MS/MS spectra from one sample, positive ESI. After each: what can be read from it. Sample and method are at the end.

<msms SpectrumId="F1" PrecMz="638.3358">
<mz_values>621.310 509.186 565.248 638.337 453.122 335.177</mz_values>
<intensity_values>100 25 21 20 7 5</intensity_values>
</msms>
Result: Best ion formula, uncertain: C33H54NO7P2+. tR 4.8 min.
Assigned peaks: 453.122: C21H27O7P2+ | 509.186: C25H35O7P2+ | 565.248: C29H43O7P2+ (loss of C4H11N) | 621.310: C33H51O7P2+ (loss of NH3) | 638.337: precursor
Structure candidates for C33H50O7P2 [M+NH4]+, most likely first: CC(C)(C)c1ccc(OP2OCC3(CO2)COP(=O)(Oc2ccc(C(C)(C)C)cc2C(C)(C)C)OC3)c(C(C)(C)C)c1: 39% | none of these: 61%

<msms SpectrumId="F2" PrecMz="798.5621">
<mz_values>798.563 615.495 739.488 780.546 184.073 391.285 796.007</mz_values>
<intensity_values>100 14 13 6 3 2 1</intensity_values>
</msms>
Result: Probably PC 34:1;O, C42H82NO9P, as [M+Na]+. tR 4.9 min.
Assigned peaks: 739.488: C39H73NaO9P+ (loss of C3H9N) | 780.546: C42H80NNaO8P+ (loss of H2O) | 798.563: precursor

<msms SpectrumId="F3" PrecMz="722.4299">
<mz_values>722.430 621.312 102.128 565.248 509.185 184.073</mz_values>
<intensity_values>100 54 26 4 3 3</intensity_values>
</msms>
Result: Fragments with one fitting formula: 102.128 C6H16N+. Formula candidates: C35H64NO14+ 0.33. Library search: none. tR 4.7 min.

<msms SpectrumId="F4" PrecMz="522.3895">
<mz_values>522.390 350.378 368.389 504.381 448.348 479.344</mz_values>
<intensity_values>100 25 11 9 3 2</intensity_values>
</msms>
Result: A weak lead: LPE O-22:1, C27H56NO6P, [M+H]+. tR 4.7 min.
Assigned peaks: 350.378: C24H48N+ | 368.389: C24H50NO+ | 504.381: C27H55NO5P+ (loss of H2O) | 522.390: precursor

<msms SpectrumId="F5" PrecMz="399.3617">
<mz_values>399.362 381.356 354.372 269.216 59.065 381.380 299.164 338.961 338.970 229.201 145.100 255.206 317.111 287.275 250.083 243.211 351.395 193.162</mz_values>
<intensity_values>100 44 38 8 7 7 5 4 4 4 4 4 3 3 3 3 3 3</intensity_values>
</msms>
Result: C28H47O+; most likely C28H46O as [M+H]+. No structure assigned. tR 5.0 min.

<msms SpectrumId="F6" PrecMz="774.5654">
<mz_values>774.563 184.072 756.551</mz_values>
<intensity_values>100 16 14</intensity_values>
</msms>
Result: Probably PC 34:2;O, C42H80NO9P, as [M+H]+. tR 4.7 min.
Assigned peaks: 184.072: C5H15NO4P+ | 756.551: C42H79NO8P+ (loss of H2O) | 774.563: precursor

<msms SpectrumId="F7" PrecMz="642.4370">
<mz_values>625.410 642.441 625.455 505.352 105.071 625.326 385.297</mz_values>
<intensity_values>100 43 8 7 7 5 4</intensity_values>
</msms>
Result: Best ion formula, uncertain: C38H60NO7+. tR 5.0 min.
Assigned peaks: 105.071: C8H9+ | 505.352: C30H49O6+ | 625.410: C38H57O7+ (loss of NH3) | 642.441: precursor
Structure candidates for C38H56O7 [M+NH4]+, most likely first: CCCCCCCCCCCCCCCC(=O)OCC(O)C1OC(c2ccc(C)cc2)OC2COC(c3ccc(C)cc3)OC21 (in silico): 10% | none of these: 90%

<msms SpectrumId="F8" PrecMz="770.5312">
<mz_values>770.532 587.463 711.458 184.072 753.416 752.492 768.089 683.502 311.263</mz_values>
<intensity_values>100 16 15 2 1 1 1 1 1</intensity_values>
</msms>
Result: Best ion formula, uncertain: C40H78NNaO9P+. This ion alone may not settle the call. tR 4.6 min.
Assigned peaks: 711.458: C37H69NaO9P+ (loss of C3H9N) | 770.532: precursor

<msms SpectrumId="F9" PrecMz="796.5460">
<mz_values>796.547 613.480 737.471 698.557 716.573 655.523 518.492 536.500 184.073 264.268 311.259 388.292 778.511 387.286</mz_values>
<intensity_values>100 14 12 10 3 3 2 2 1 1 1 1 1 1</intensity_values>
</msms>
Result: Best ion formula, uncertain: C42H80NNaO9P+. Likely class: Glycerophospholipids. This scan alone may not settle the call. tR 4.9 min.
Assigned peaks: 311.259: C19H35O3+ | 388.292: C19H44NNaO3P+ | 737.471: C39H71NaO9P+ (loss of C3H9N) | 796.547: precursor

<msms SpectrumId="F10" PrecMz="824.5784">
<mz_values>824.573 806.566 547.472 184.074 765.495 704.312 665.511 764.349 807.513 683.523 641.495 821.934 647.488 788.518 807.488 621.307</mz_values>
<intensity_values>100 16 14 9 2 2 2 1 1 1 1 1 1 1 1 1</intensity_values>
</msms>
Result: Probably PC 38:5;O, C46H82NO9P, as [M+H]+. tR 4.7 min.
Assigned peaks: 184.074: C5H15NO4P+ | 547.472: C35H63O4+ | 806.566: C46H81NO8P+ (loss of H2O) | 824.573: precursor

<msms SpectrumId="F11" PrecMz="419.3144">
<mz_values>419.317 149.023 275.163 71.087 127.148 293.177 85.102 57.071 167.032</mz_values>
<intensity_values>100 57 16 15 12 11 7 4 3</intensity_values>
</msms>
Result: [M+H]+ of C26H42O4; probably Diisononyl phthalate, CC(C)CCCCCCOC(=O)c1ccccc1C(=O)OCCCCCCC(C)C or a near isomer. Likely class: Benzene and substituted derivatives. tR 4.6 min.
Assigned peaks: 85.102: C6H13+ | 127.148: C9H19+ | 149.023: C8H5O3+ | 275.163: C17H23O3+ | 293.177: C17H25O4+ | 419.317: precursor
Structure candidates for C26H42O4 [M+H]+, most likely first: Diisononyl phthalate, CC(C)CCCCCCOC(=O)c1ccccc1C(=O)OCCCCCCC(C)C: 76% | Bis(3,5,5-trimethylhexyl) phthalate, CC(CCOC(=O)c1ccccc1C(=O)OCCC(C)CC(C)(C)C)CC(C)(C)C: 8% | none of these: 16%

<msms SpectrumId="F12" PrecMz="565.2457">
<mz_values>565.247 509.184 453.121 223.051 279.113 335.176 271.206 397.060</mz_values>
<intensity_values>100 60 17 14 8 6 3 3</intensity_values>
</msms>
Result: Best ion formula, uncertain: C29H43O7P2+. tR 4.7 min.
Assigned peaks: 271.206: C19H27O+ | 397.060: C17H19O7P2+ | 453.121: C21H27O7P2+ | 509.184: C25H35O7P2+ (loss of C4H8) | 565.247: precursor

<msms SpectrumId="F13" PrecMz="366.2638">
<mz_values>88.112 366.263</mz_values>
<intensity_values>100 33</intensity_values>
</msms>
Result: Best ion formula, uncertain: C21H36NO4+. This scan alone may not settle the call. tR 5.0 min.
Assigned peaks: 88.112: C5H14N+ | 366.263: precursor

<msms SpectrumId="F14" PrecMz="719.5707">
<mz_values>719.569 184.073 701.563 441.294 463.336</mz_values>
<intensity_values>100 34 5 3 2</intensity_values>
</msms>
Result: C39H80N2O7P+; most likely C39H79N2O7P as [M+H]+. No structure assigned. tR 4.7 min.
Assigned peaks: 184.073: C5H15NO4P+ | 441.294: C21H46O7P+ | 701.563: C39H78N2O6P+ (loss of H2O) | 719.569: precursor

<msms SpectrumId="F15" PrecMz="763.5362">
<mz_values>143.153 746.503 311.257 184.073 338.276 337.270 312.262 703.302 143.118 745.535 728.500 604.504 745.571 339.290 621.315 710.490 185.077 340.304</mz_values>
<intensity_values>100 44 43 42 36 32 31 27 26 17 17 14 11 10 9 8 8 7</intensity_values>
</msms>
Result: Mass differences fit H2O + NH3 to 728.500. Fragments with one fitting formula: 143.153 C8H19N2+. No formula scored well. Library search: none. tR 4.8 min.

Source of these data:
Sample origin: Homo sapiens
Study design: Lipidomics of HuH-7_Lok liver cell lines with stable overexpression or shRNA knockdown of NAFLD-associated genes such as PNPLA3, GCKR, PPP1R3B and TM6SF2. All cells were loaded with oleate-BSA before collection. The design compares modified lines with vector or non-targeting controls.
Run details: medium: delipidated serum DMEM; material: HuH-7_Lok liver cell line cells; strain: HuH-7_Lok; genotype: non-targeting shRNA control; dose: 200 µM oleate for 24 h; treatment: BSA-oleate
Title: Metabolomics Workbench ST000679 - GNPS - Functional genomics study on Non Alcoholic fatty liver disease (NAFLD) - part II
